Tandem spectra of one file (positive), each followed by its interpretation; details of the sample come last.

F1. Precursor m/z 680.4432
strong (>30%): 89.060 [C4H9O2+] 133.086
medium (5-30%): 81.070 [C6H9+] 87.044 [C4H7O2+] 99.081 [C6H11O+] 143.107 [C8H15O2+] 177.112 [C8H17O4+] 663.417 [C30H63O15+ loss of NH3]
weak (<5%): 85.065 103.075 107.070 113.096 131.070 [C6H11O3+] 151.097 175.097 187.133 195.123 221.139 231.159 239.149 283.175 327.202
Annotation: Ion C30H66NO15+, likely [M+NH4]+ of C30H62O15; structure open. Class: Organooxygen compounds. Confidence 0.86. Observed at 5.7 min.
Possible structures for C30H62O15 [M+NH4]+ (probability): CCOCCOCCOCCOCCOCCOCCOCCOCCOCCOCCOCCOCCOCCOCCO: 0.43; OCCOCCOCCOCCOCCOCCOCCCCOCCOCCOCCOCCOCCOCCOCCO: 0.17; not listed: 0.40

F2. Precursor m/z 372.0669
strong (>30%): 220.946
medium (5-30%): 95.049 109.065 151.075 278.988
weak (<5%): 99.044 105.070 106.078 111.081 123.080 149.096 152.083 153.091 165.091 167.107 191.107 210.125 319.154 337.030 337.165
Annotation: Low-mass fragments fit 151.075 C9H11O2+, 109.065 C7H9O+, 95.049 C6H7O+. Observed at 5.7 min.

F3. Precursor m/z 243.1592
strong (>30%): 111.081 [C7H11O+] 139.075 [C8H11O2+] 179.143 [C12H19O+ loss of CH2O2 + H2O] 207.138 [C13H19O2+ loss of 2 H2O] 225.149 [C13H21O3+ loss of H2O] 226.180
medium (5-30%): 81.070 [C6H9+] 95.086 [C7H11+] 99.044 [C5H7O2+] 101.060 [C5H9O2+] 107.086 [C8H11+] 121.101 123.080 127.075 [C7H11O2+] 129.055 [C6H9O3+] 133.101 151.112 [C10H15O+ loss of C3H8O3] 161.133 [C12H17+ loss of CH6O4] 163.148 [C12H19+ loss of CH4O4] 169.086 [C9H13O3+ loss of C4H10O] 180.175 189.127 [C13H17O+ loss of 3 H2O]
Annotation: Ion C13H23O4+, likely [M+H]+ of C13H22O4; structure open. Confidence 0.86. Observed at 6.2 min.

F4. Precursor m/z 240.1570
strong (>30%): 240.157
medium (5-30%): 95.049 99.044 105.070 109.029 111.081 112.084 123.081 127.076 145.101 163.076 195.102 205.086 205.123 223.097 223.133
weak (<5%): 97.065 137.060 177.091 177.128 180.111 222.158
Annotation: Composition C11H23NNaO3+; not identified further. Another ion of the same compound would help confirm this. Observed at 5.9 min.

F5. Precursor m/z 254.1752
strong (>30%): 95.049 [C6H7O+] 99.044 [C5H7O2+] 107.086 [C8H11+] 109.065 [C7H9O+] 110.068 149.096 159.117 [C12H15+ loss of C2H9NO3] 176.116 177.091 [C11H13O2+ loss of C3H11NO] 191.107 [C12H15O2+ loss of C2H9NO] 201.127 [C14H17O+ loss of 2 H2O + NH3] 209.117 [C12H17O3+ loss of C2H7N] 219.102 219.138 [C14H19O2+ loss of H2O + NH3] 236.138 236.172 237.112 254.175 [precursor]
medium (5-30%): 164.116 177.128 [C12H17O+ loss of C2H7NO2] 218.127 237.148 [C14H21O3+ loss of NH3]
Annotation: Ion C14H24NO3+, likely [M+NH4]+ of C14H20O3; structure open. Confidence 0.89. Observed at 6.1 min.

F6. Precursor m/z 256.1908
strong (>30%): 95.049 [C6H7O+] 99.044 [C5H7O2+] 109.065 [C7H9O+] 161.096 [C11H13O+ loss of C3H13NO2] 175.112 [C12H15O+ loss of C2H11NO2] 193.123 [C12H17O2+ loss of C2H9NO] 203.107 221.118 239.128
medium (5-30%): 93.070 [C7H9+] 101.060 [C5H9O2+] 111.044 [C6H7O2+] 111.080 [C7H11O+] 121.065 [C8H9O+] 123.080 133.101 135.081 [C9H11O+] 139.075 [C8H11O2+] 153.091 [C9H13O2+] 179.107 [C11H15O2+ loss of C3H11NO] 181.086 211.133 [C12H19O3+ loss of C2H7N]
Annotation: Ion C14H26NO3+, likely [M+NH4]+ of C14H22O3; structure open. Confidence 0.87. Observed at 5.6 min.

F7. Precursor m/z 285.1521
strong (>30%): 107.086 [C8H11+] 121.101 145.101 [C11H13+] 147.117 [C11H15+] 149.096 197.100 [C11H17OS+ loss of C4H8O2] 203.143 [C14H19O+ loss of CH6O2S] 217.159 [C15H21O+ loss of H4O2S] 235.169 [C15H23O2+ loss of H2OS] 249.150 285.153 [precursor]
medium (5-30%): 93.070 [C7H9+] 105.070 [C8H9+] 119.086 [C9H11+] 123.080 133.101 135.117 [C10H15+] 148.125 [C11H16+•] 159.117 [C12H15+] 181.122 [C11H17O2+] 231.138 [C15H19O2+ loss of H6OS] 267.139
Annotation: Tentative composition C15H25O3S+. Confidence 0.66. Observed at 5.6 min.

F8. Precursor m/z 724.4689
strong (>30%): 89.060 [C4H9O2+] 133.086
medium (5-30%): 81.070 [C6H9+] 87.044 [C4H7O2+] 99.081 [C6H11O+] 131.070 [C6H11O3+] 143.107 [C8H15O2+] 177.112 [C8H17O4+] 187.133 [C10H19O3+]
weak (<5%): 83.086 85.065 103.075 107.070 113.096 [C7H13O+] 151.097 175.097 195.123 221.139 231.159 239.149 283.176 707.440
Annotation: Tentative composition C32H70NO16+. Confidence 0.59. Observed at 5.8 min.
Possible structures for C32H66O16 [M+NH4]+ (probability): OCCOCCOCCOCCOCCOCCOCCOCCCCOCCOCCOCCOCCOCCOCCOCCO (in silico): 0.11; CCOCCOCCOCCOCCOCCOCCOCCOCCOCCOCCOCCOCCOCCOCCOCCO: 0.04; not listed: 0.85

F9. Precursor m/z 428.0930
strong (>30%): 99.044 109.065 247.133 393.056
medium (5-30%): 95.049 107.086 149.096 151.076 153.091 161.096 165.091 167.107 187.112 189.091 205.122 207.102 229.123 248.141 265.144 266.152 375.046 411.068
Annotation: Candidate ion formulas, none certain: C19H23ClNO6S+ 0.16. Losses from the precursor: NH3 to 411.068, H2O + NH3 to 393.056. Low-mass fragments fit 167.107 C10H15O2+, 165.091 C10H13O2+, 153.091 C9H13O2+, 151.076 C9H11O2+, 109.065 C7H9O+, 107.086 C8H11+, 99.044 C5H7O2+, 95.049 C6H7O+. Observed at 6.5 min.

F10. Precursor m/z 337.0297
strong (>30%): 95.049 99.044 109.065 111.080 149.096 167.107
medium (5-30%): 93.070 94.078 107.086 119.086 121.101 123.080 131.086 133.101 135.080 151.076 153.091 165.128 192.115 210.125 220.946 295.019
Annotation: Candidate ion formulas, none certain: C13H14BrN4O2+ 0.32. Low-mass fragments fit 135.080 C9H11O+, 131.086 C10H11+, 119.086 C9H11+, 111.080 C7H11O+, 109.065 C7H9O+, 107.086 C8H11+, 99.044 C5H7O2+, 95.049 C6H7O+, 93.070 C7H9+. Observed at 6.2 min.

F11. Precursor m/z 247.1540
strong (>30%): 113.060 [C6H9O2+]
medium (5-30%): 107.086 [C8H11+] 108.089 123.117 [C9H15+] 124.087 124.120 131.070 [C6H11O3+]
weak (<5%): 81.070 93.070 95.049 109.065 134.105 145.102 147.080 152.115 159.117 170.126 187.112 189.091 201.127 205.122 229.122
Annotation: Ion C12H23O5+, likely [M+H]+ of C12H22O5; structure open. Confidence 0.82. Observed at 6.1 min.

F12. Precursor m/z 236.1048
strong (>30%): 119.086 [C9H11+] 123.080 165.091 183.102
medium (5-30%): 95.086 [C7H11+] 99.044 [C5H7O2+] 114.091 147.081 155.107 [C9H15O2+ loss of CH4ClNO] 201.068 [C10H14ClO2+ loss of H2O + NH3] 219.079 [C10H16ClO3+ loss of NH3]
weak (<5%): 81.070 [C6H9+] 93.070 105.070 127.075 [C7H11O2+] 137.096 [C9H13O+ loss of CH6ClNO2] 141.047 141.091 143.026 [C7H8ClO+ loss of C3H11NO2] 147.117 174.149 236.105 [precursor]
Annotation: Composition C10H19ClNO3+; not identified further. Confidence 0.97. Observed at 6.1 min.

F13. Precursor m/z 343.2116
strong (>30%): 165.091 [C10H13O2+] 203.143 205.122 233.117 249.149 [C15H21O3+ loss of C3H10O3] 251.128 267.159 [C15H23O4+ loss of C3H8O2]
medium (5-30%): 83.086 [C6H11+] 99.080 [C6H11O+] 107.086 [C8H11+] 135.081 [C9H11O+] 147.080 [C10H11O+] 159.117 [C12H15+] 163.112 [C11H15O+] 175.148 [C13H19+] 187.112 [C13H15O+] 193.086 221.154 [C14H21O2+] 261.185 [C17H25O2+ loss of CH6O4] 289.180 [C18H25O3+ loss of 3 H2O] 307.191 [C18H27O4+ loss of 2 H2O] 325.203
Annotation: Tentative composition C18H31O6+. Confidence 0.81. Observed at 5.8 min.

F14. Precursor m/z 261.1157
strong (>30%): 105.070 [C8H9+] 109.101 [C8H13+] 119.086 [C9H11+] 121.101 161.133 [C12H17+ loss of H4O4S] 261.115 [precursor]
medium (5-30%): 79.054 [C6H7+] 81.070 [C6H9+] 93.070 [C7H9+] 95.086 [C7H11+] 99.044 [C5H7O2+] 107.086 [C8H11+] 113.060 [C6H9O2+] 123.080 133.101 135.117 [C10H15+] 179.143 [C12H19O+ loss of H2O3S] 201.094 [C10H17O2S+ loss of C2H4O2] 243.105 [C12H19O3S+ loss of H2O]
weak (<5%): 91.054 109.065 127.112
Annotation: Ion C12H21O4S+, likely [M+H]+ of C12H20O4S; structure open. Confidence 0.73. Observed at 5.6 min.

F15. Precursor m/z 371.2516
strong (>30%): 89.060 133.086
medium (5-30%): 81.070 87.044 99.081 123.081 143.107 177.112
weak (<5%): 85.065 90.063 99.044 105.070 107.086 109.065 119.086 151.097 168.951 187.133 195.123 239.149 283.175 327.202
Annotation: Low-mass fragments fit 143.107 C8H15O2+, 99.081 C6H11O+, 89.060 C4H9O2+, 87.044 C4H7O2+, 81.070 C6H9+. Often a marker: 89.060 (polyethylene glycol unit); isomers are possible. Observed at 5.8 min.

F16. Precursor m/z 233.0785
strong (>30%): 233.079 [precursor]
medium (5-30%): 93.070 [C7H9+] 105.070 [C8H9+] 107.086 [C8H11+] 109.065 [C7H9O+] 119.086 [C9H11+] 123.080 133.101 135.080 [C9H11O+ loss of C2H3NaO3] 145.101 149.060 [C9H9O2+ loss of C2H5NaO2] 157.101 159.117 161.096 173.096 173.133 175.112 187.112 191.107 191.143 197.133 215.143
Annotation: Tentative composition C11H14NaO4+. Confidence 0.59. Observed at 5.9 min.

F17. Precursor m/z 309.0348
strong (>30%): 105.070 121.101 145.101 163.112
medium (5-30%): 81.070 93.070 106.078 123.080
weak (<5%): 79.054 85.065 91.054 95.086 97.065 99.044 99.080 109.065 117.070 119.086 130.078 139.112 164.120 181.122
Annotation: Candidate ion formulas, none certain: C12H14BrN4O+ 0.45; C15H14ClO3S+ 0.12. Low-mass fragments fit 105.070 C8H9+, 93.070 C7H9+, 81.070 C6H9+. Observed at 6.4 min.

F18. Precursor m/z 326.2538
strong (>30%): 117.091 [C6H13O2+] 175.133 [C9H19O3+] 309.227 [C15H33O6+ loss of NH3]
medium (5-30%): 115.075 [C6H11O2+] 193.143 [C9H21O4+] 233.175 [C12H25O4+ loss of C3H11NO2] 291.159
weak (<5%): 95.049 99.044 [C5H7O2+] 99.080 [C6H11O+] 101.096 107.086 109.065 [C7H9O+] 149.096 191.107 209.117 245.118 251.185 263.128 273.148 291.123 309.133
Annotation: [M+NH4]+ of C15H32O6; a weak lead is PPG (5), CC(O)COC(C)COC(C)COC(C)COC(C)CO or something close to it. Class: Organooxygen compounds. Confidence 0.55. Observed at 5.6 min.
Possible structures for C15H32O6 [M+NH4]+ (probability): PPG (5), CC(O)COC(C)COC(C)COC(C)COC(C)CO: 0.32; OCCCOCCCOCCCOCCCOCCCO: 0.22; CC(O)COCC(C)OCC(C)OCC(C)OCC(C)O (in silico): 0.06; CC(O)COC(C)COCC(C)OCC(C)OCC(C)O: 0.04; CC(O)COCC(C)OC(C)COCC(C)OC(C)CO: 0.03; not listed: 0.33

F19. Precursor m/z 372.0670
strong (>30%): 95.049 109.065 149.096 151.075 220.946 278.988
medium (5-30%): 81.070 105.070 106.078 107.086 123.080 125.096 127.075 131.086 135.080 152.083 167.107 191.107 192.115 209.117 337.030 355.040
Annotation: Candidate ion formulas, none certain: C15H19NO6PS+ 0.28; C16H19ClNO5S+ 0.22. Losses from the precursor: NH3 to 355.040, H2O + NH3 to 337.030. Low-mass fragments fit 167.107 C10H15O2+, 151.075 C9H11O2+, 135.080 C9H11O+, 131.086 C10H11+, 127.075 C7H11O2+, 125.096 C8H13O+, 109.065 C7H9O+, 107.086 C8H11+, 105.070 C8H9+, 95.049 C6H7O+, 81.070 C6H9+. Observed at 6.3 min.

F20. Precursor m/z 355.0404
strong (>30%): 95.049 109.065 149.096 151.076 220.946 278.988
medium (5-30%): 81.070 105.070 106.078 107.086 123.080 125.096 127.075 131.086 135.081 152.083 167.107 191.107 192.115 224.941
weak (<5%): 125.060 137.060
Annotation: Candidate ion formulas, none certain: C16H16ClO5S+ 0.11. Low-mass fragments fit 151.076 C9H11O2+, 135.081 C9H11O+, 131.086 C10H11+, 127.075 C7H11O2+, 125.096 C8H13O+, 109.065 C7H9O+, 107.086 C8H11+, 105.070 C8H9+, 95.049 C6H7O+, 81.070 C6H9+. Observed at 6.3 min.

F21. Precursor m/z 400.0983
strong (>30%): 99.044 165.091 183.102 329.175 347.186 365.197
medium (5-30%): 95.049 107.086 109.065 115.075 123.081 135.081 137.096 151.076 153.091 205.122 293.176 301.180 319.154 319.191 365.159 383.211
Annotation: Low-mass fragments fit 165.091 C10H13O2+, 153.091 C9H13O2+, 151.076 C9H11O2+, 137.096 C9H13O+, 135.081 C9H11O+, 115.075 C6H11O2+, 109.065 C7H9O+, 107.086 C8H11+, 99.044 C5H7O2+, 95.049 C6H7O+. Observed at 6.3 min.

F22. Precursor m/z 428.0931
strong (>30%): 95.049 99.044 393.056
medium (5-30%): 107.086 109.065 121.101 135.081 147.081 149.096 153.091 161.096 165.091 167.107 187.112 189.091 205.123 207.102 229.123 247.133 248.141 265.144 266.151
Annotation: Candidate ion formulas, none certain: C12H24NNaO12P+ 0.14. Losses from the precursor: H2O + NH3 to 393.056. Low-mass fragments fit 167.107 C10H15O2+, 165.091 C10H13O2+, 153.091 C9H13O2+, 135.081 C9H11O+, 109.065 C7H9O+, 107.086 C8H11+, 99.044 C5H7O2+, 95.049 C6H7O+. Observed at 6.1 min.

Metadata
Source given for the study: environmental samples
Instrument: Q Exactive
Study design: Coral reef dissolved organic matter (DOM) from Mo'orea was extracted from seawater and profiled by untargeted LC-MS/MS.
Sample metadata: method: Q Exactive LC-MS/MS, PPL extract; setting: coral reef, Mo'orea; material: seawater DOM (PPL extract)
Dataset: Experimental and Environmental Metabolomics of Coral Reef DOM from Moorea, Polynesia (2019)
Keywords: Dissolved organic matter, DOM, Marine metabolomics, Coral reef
